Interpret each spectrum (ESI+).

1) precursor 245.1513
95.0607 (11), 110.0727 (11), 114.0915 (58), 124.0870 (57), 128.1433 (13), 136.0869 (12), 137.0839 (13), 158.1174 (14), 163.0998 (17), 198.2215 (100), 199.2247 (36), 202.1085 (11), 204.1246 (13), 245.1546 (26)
The ion is C12H17N6+. Another ion of the same compound would help confirm this. RT = 610 s.
Assigned peaks: 245.1546: C12H17N6+ precursor; 204.1246: C10H14N5+ (C2H3N lost); 202.1085: C10H12N5+ (C2H5N lost); 163.0998: C8H11N4+ (C4H6N2 lost); 137.0839: C6H9N4+; 136.0869: C7H10N3+; 124.0870: C6H10N3+; 110.0727: C5H8N3+; 95.0607: C5H7N2+

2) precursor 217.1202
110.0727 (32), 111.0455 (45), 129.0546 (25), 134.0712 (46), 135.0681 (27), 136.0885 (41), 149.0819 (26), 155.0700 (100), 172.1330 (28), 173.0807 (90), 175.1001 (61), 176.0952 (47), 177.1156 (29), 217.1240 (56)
No confident formula. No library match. RT = 590 s

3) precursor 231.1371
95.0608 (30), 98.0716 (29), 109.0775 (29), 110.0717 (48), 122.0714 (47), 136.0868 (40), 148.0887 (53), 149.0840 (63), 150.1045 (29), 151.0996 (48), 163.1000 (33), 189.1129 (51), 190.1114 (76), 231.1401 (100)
Low-mass fragments fit 109.0775 C6H9N2+. Ranked ion formulas (unconfirmed): C11H15N6+ 0.44. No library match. RT = 599 s

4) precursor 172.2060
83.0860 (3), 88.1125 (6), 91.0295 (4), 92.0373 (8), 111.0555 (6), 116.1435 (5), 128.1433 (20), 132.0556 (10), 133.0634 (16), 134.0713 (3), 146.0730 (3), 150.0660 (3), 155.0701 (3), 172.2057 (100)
Tentative composition C11H26N+. This spectrum alone may not be enough to confirm it. RT = 605 s

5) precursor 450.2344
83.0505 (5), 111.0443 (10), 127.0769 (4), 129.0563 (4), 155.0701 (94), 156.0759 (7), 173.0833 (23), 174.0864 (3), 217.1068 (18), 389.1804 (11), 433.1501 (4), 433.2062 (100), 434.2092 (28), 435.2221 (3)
Likely 1,4,7,14,17,20-hexaoxacyclohexacosane-8,13,21,26-tetrone, O=C1CCCCC(=O)OCCOCCOC(=O)CCCCC(=O)OCCOCCO1 (C20H32O10, [M+NH4]+). Likely class: Carboxylic acids and derivatives. RT = 618 s.
Assigned peaks: 433.2062: C20H33O10+ (NH3 lost); 389.1804: C18H29O9+ (C2H7NO lost); 217.1068: C10H17O5+; 173.0833: C8H13O4+; 155.0701: C8H11O3+; 129.0563: C6H9O3+; 111.0443: C6H7O2+; 83.0505: C5H7O+
Possible structures for C20H32O10 [M+NH4]+ (probability): 1,4,7,14,17,20-hexaoxacyclohexacosane-8,13,21,26-tetrone, O=C1CCCCC(=O)OCCOCCOC(=O)CCCCC(=O)OCCOCCO1 (0.74); something else (0.26)

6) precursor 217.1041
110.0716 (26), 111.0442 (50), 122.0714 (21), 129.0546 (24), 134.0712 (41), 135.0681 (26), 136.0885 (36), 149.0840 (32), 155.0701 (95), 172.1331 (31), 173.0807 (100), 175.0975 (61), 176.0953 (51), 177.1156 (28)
Tentatively Azimexon, CC(C)(N1CC1C#N)N1CC1C(N)=O (C9H14N4O, [M+Na]+). This scan alone may not settle the call. RT = 578 s.
Assigned peaks: 177.1156: C9H13N4+ (HNaO lost); 173.0807: C7H10N4Na+ (C2H4O lost); 136.0885: C7H10N3+ (C2H4NNaO lost); 135.0681: C6H7N4+ (C3H7NaO lost); 134.0712: C7H8N3+ (C2H6NNaO lost); 122.0714: C6H8N3+ (C3H6NNaO lost); 110.0716: C5H8N3+
Possible structures for C9H14N4O [M+Na]+ (probability): Azimexon, CC(C)(N1CC1C#N)N1CC1C(N)=O (0.56); something else (0.44)

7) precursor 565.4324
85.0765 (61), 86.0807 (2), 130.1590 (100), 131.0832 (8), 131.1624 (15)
Low-mass fragments fit 130.1590 C8H20N+, 85.0765 C4H9N2+. No confident formula. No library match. RT = 584 s

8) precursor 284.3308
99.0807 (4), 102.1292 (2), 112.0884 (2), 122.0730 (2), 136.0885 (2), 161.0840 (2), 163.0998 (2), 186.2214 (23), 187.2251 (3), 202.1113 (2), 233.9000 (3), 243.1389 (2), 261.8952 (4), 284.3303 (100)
Tentative composition C19H42N+. This scan alone may not settle the call. RT = 598 s.
Assigned peaks: 284.3303: C19H42N+ precursor; 186.2214: C12H28N+ (C7H14 lost); 102.1292: C6H16N+

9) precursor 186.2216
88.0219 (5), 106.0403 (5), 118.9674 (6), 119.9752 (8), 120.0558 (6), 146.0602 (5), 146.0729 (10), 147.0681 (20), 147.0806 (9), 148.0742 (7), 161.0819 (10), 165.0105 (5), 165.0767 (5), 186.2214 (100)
Tentative composition C12H28N+. May be an in-source fragment. RT = 627 s

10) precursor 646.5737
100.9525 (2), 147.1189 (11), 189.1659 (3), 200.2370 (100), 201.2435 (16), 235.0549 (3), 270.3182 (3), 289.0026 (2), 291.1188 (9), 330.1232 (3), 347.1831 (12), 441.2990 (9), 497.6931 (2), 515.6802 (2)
Tentative composition C41H76NO4+. This scan alone may not settle the call. RT = 621 s.
Assigned peaks: 200.2370: C13H30N+; 147.1189: C11H15+

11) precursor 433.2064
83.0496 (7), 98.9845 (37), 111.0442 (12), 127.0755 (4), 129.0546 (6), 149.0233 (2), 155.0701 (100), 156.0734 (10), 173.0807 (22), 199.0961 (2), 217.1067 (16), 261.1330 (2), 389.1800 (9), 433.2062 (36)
Tentatively 1,4,7,14,17,20-hexaoxacyclohexacosane-8,13,21,26-tetrone, O=C1CCCCC(=O)OCCOCCOC(=O)CCCCC(=O)OCCOCCO1 (C20H32O10, [M+H]+). Likely class: Carboxylic acids and derivatives. RT = 585 s.
Assigned peaks: 433.2062: C20H33O10+ precursor; 389.1800: C18H29O9+ (C2H4O lost); 217.1067: C10H17O5+; 173.0807: C8H13O4+; 155.0701: C8H11O3+; 129.0546: C6H9O3+; 127.0755: C7H11O2+; 111.0442: C6H7O2+; 83.0496: C5H7O+
Possible structures for C20H32O10 [M+H]+ (probability): 1,4,7,14,17,20-hexaoxacyclohexacosane-8,13,21,26-tetrone, O=C1CCCCC(=O)OCCOCCOC(=O)CCCCC(=O)OCCOCCO1 (0.66); something else (0.34)

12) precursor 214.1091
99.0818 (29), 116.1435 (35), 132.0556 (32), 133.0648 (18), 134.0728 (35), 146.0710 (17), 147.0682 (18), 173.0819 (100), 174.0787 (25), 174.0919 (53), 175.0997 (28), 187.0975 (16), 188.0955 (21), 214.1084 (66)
The ion is C11H12N5+. This scan alone may not settle the call. RT = 610 s.
Assigned peaks: 214.1084: C11H12N5+ precursor; 188.0955: C9H10N5+ (C2H2 lost); 187.0975: C10H11N4+ (HCN lost); 175.0997: C9H11N4+ (C2HN lost); 174.0787: C8H8N5+ (C3H4 lost); 173.0819: C9H9N4+ (C2H3N lost); 147.0682: C7H7N4+ (C4H5N lost); 146.0710: C8H8N3+ (C3H4N2 lost); 134.0728: C7H8N3+ (C4H4N2 lost); 132.0556: C7H6N3+ (C4H6N2 lost)

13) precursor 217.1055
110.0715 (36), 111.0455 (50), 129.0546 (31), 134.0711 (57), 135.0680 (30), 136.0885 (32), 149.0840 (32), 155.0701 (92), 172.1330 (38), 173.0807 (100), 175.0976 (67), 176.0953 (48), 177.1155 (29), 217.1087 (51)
Tentatively Azimexon, CC(C)(N1CC1C#N)N1CC1C(N)=O (C9H14N4O, [M+Na]+). This scan alone may not settle the call. RT = 604 s.
Assigned peaks: 217.1087: C9H14N4NaO+ precursor; 177.1155: C9H13N4+ (HNaO lost); 173.0807: C7H10N4Na+ (C2H4O lost); 136.0885: C7H10N3+ (C2H4NNaO lost); 135.0680: C6H7N4+ (C3H7NaO lost); 110.0715: C5H8N3+
Possible structures for C9H14N4O [M+Na]+ (probability): Azimexon, CC(C)(N1CC1C#N)N1CC1C(N)=O (0.54); something else (0.46)

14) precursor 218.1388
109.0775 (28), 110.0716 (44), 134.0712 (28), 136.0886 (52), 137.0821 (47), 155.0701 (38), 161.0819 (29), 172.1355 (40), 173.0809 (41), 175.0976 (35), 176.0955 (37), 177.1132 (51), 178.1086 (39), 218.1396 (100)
Tentative composition C10H20NO4+. RT = 596 s.
Assigned peaks: 218.1396: C10H20NO4+ precursor; 178.1086: C7H16NO4+ (C3H4 lost); 177.1132: C8H17O4+ (C2H3N lost); 175.0976: C8H15O4+ (C2H5N lost); 173.0809: C8H13O4+ (C2H7N lost); 172.1355: C9H18NO2+ (CH2O2 lost); 161.0819: C7H13O4+ (C3H7N lost); 155.0701: C8H11O3+ (C2H9NO lost); 137.0821: C5H13O4+ (C5H7N lost)

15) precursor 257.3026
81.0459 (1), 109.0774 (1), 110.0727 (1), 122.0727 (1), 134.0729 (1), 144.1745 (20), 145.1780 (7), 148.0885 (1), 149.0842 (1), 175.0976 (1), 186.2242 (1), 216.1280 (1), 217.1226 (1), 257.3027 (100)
The ion is C17H38N+. Likely class: Organonitrogen compounds. What was isolated is the M+1 isotope of that ion. RT = 612 s

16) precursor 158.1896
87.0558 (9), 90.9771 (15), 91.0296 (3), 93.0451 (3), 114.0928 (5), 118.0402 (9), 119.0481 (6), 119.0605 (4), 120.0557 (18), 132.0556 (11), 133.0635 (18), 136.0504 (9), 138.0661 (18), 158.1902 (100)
No confident formula. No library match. RT = 619 s

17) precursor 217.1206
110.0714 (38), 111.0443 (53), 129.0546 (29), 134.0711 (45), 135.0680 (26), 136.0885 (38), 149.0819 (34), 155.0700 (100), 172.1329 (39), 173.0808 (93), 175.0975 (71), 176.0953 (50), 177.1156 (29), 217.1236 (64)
No confident formula. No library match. RT = 620 s

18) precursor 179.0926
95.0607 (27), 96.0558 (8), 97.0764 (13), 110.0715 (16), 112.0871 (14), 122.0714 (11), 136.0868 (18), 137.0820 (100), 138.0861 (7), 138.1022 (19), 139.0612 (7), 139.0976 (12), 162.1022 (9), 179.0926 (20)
Likely formula C8H10N4O ([M+H]+, ion C8H11N4O+). RT = 628 s.
Assigned peaks: 179.0926: C8H11N4O+ precursor; 139.0612: C5H7N4O+ (C3H4 lost); 137.0820: C6H9N4+ (C2H2O lost); 136.0868: C7H10N3+ (HNCO lost); 122.0714: C6H8N3+ (C2H3NO lost); 112.0871: C5H10N3+ (C3HNO lost); 110.0715: C5H8N3+ (C3H3NO lost); 97.0764: C5H9N2+ (C3H2N2O lost); 96.0558: C4H6N3+ (C4H5NO lost); 95.0607: C5H7N2+ (C3H4N2O lost)

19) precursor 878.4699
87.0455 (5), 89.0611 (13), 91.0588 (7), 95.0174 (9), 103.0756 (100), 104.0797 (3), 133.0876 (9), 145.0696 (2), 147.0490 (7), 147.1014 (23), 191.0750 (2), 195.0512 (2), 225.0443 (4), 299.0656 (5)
Low-mass fragments fit 89.0611 C4H9O2+, 87.0455 C4H7O2+. No confident formula. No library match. RT = 608 s

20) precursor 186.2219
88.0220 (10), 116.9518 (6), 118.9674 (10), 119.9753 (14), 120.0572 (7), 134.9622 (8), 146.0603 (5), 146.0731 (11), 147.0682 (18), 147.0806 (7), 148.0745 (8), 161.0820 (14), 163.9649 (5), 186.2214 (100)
Tentative composition C12H28N+. May be an in-source fragment. RT = 572 s

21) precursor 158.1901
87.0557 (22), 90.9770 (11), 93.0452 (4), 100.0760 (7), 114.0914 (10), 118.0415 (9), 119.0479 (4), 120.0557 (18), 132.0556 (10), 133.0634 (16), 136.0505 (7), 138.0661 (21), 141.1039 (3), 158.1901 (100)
No confident formula. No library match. RT = 572 s

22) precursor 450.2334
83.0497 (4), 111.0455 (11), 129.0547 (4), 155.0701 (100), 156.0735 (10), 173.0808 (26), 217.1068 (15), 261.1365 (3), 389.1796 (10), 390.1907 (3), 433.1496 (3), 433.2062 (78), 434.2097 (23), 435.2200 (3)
Likely 1,4,7,14,17,20-hexaoxacyclohexacosane-8,13,21,26-tetrone, O=C1CCCCC(=O)OCCOCCOC(=O)CCCCC(=O)OCCOCCO1 (C20H32O10, [M+NH4]+). Likely class: Carboxylic acids and derivatives. RT = 575 s.
Assigned peaks: 433.2062: C20H33O10+ (NH3 lost); 389.1796: C18H29O9+ (C2H7NO lost); 217.1068: C10H17O5+; 173.0808: C8H13O4+; 155.0701: C8H11O3+; 129.0547: C6H9O3+; 111.0455: C6H7O2+
Possible structures for C20H32O10 [M+NH4]+ (probability): 1,4,7,14,17,20-hexaoxacyclohexacosane-8,13,21,26-tetrone, O=C1CCCCC(=O)OCCOCCOC(=O)CCCCC(=O)OCCOCCO1 (0.74); something else (0.26)

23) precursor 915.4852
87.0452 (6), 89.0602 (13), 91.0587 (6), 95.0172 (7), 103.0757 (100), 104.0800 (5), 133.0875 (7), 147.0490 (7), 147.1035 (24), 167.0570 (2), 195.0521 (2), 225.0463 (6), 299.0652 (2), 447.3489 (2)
Low-mass fragments fit 89.0602 C4H9O2+, 87.0452 C4H7O2+. No confident formula. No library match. RT = 618 s

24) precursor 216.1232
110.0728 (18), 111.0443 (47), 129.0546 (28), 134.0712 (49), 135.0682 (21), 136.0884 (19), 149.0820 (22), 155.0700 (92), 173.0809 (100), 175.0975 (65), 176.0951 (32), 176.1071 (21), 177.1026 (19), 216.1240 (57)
Tentative composition C9H15N5Na+. Another ion of the same compound would help confirm this. RT = 596 s.
Assigned peaks: 216.1240: C9H15N5Na+ precursor; 173.0809: C7H10N4Na+ (C2H5N lost); 136.0884: C7H10N3+ (C2H5N2Na lost); 135.0682: C6H7N4+ (C3H8NNa lost); 134.0712: C7H8N3+ (C2H7N2Na lost); 110.0728: C5H8N3+

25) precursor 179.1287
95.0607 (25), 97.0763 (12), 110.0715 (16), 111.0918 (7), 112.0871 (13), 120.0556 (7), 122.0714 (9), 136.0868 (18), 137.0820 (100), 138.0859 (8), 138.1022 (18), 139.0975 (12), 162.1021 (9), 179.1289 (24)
The ion is C9H15N4+. This scan alone may not settle the call. RT = 589 s.
Assigned peaks: 179.1289: C9H15N4+ precursor; 162.1021: C9H12N3+ (NH3 lost); 139.0975: C6H11N4+ (C3H4 lost); 138.1022: C7H12N3+ (C2H3N lost); 137.0820: C6H9N4+ (C3H6 lost); 136.0868: C7H10N3+ (C2H5N lost); 122.0714: C6H8N3+ (C3H7N lost); 120.0556: C6H6N3+ (C3H9N lost); 112.0871: C5H10N3+ (C4H5N lost); 111.0918: C6H11N2+ (C3H4N2 lost); 110.0715: C5H8N3+ (C4H7N lost); 97.0763: C5H9N2+ (C4H6N2 lost); 95.0607: C5H7N2+ (C4H8N2 lost)

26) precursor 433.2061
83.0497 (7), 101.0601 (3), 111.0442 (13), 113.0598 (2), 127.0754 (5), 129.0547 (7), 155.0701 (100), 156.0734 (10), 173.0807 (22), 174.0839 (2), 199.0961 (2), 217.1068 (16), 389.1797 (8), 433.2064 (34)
Tentatively 1,4,7,14,17,20-hexaoxacyclohexacosane-8,13,21,26-tetrone, O=C1CCCCC(=O)OCCOCCOC(=O)CCCCC(=O)OCCOCCO1 (C20H32O10, [M+H]+). Likely class: Carboxylic acids and derivatives. RT = 614 s.
Assigned peaks: 433.2064: C20H33O10+ precursor; 389.1797: C18H29O9+ (C2H4O lost); 217.1068: C10H17O5+; 173.0807: C8H13O4+; 155.0701: C8H11O3+; 129.0547: C6H9O3+; 127.0754: C7H11O2+; 111.0442: C6H7O2+; 83.0497: C5H7O+
Possible structures for C20H32O10 [M+H]+ (probability): 1,4,7,14,17,20-hexaoxacyclohexacosane-8,13,21,26-tetrone, O=C1CCCCC(=O)OCCOCCOC(=O)CCCCC(=O)OCCOCCO1 (0.67); something else (0.33)

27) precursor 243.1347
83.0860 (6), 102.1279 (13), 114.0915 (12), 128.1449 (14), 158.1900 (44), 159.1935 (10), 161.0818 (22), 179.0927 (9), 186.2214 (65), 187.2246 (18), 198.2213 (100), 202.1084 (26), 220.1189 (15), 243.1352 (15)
Mass differences fit C5H7NO3 to 114.0915. Low-mass fragments fit 128.1449 C8H18N+, 102.1279 C6H16N+, 83.0860 C6H11+. No confident formula. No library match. RT = 621 s

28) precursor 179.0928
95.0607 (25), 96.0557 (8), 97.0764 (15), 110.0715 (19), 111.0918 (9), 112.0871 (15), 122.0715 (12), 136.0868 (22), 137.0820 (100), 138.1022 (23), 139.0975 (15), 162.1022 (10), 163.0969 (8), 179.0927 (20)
Likely formula C8H10N4O ([M+H]+, ion C8H11N4O+). RT = 601 s.
Assigned peaks: 179.0927: C8H11N4O+ precursor; 137.0820: C6H9N4+ (C2H2O lost); 136.0868: C7H10N3+ (HNCO lost); 122.0715: C6H8N3+ (C2H3NO lost); 112.0871: C5H10N3+ (C3HNO lost); 111.0918: C6H11N2+ (C2N2O lost); 110.0715: C5H8N3+ (C3H3NO lost); 97.0764: C5H9N2+ (C3H2N2O lost); 96.0557: C4H6N3+ (C4H5NO lost); 95.0607: C5H7N2+ (C3H4N2O lost)

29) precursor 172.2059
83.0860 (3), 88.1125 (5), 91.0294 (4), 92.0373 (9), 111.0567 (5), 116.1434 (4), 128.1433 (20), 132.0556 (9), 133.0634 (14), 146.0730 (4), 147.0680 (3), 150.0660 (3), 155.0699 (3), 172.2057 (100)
Tentative composition C11H26N+. This spectrum alone may not be enough to confirm it. RT = 626 s

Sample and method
Mass spectrometer: Q Exactive
Preparation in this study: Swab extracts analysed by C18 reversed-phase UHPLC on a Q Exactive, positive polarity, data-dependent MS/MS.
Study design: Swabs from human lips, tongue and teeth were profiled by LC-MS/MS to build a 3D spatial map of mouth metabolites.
Run type: standard
Method: C18 RP-UHPLC, Q Exactive, positive mode
Project: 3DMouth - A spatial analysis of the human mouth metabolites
